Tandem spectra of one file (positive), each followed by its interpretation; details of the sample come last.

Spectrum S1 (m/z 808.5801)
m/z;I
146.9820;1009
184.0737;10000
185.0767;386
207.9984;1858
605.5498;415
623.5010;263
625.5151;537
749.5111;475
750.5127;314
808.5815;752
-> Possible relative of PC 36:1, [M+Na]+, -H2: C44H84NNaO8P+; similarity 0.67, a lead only. Observed at 456 s.

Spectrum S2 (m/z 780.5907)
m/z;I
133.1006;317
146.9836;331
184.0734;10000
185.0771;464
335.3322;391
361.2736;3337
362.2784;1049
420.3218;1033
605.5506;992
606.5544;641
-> Ion C45H83NO7P+, likely [M+H]+ of C45H82NO7P; structure open. Likely class: Glycerophospholipids. Confidence 0.92. Observed at 531 s.
Fragment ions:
- 605.5506: C39H73O4+
- 361.2736: C23H37O3+

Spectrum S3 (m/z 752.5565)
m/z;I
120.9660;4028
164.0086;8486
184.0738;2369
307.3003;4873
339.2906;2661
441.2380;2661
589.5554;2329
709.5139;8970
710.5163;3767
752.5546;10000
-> Best ion formula, uncertain: C41H80NNaO7P+. Likely class: Glycerophospholipids. Confidence 0.69. Observed at 614 s.
Fragment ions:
- 752.5546: precursor
- 709.5139: C39H75NaO7P+
- 441.2380: C21H39NaO6P+
- 339.2906: C21H39O3+
- 307.3003: C21H39O+
- 164.0086: C2H8NNaO4P+

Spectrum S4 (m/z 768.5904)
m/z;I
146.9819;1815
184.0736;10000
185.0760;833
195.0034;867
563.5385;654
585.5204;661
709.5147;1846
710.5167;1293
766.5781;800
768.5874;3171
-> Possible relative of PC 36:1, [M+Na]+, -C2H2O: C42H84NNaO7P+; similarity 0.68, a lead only. Observed at 639 s.

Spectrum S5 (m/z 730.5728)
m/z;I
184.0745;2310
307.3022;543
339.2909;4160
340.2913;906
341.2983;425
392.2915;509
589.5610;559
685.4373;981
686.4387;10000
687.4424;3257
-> Composition C41H81NO7P+; not identified further. Some main peaks are unassigned, so the spectrum may be mixed. Observed at 659 s.

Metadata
MS platform: maXis
Study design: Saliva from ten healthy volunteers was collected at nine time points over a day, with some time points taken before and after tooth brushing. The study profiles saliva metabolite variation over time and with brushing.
Sample metadata: run type: blank
Dataset: SEED - Saliva Metabolomics
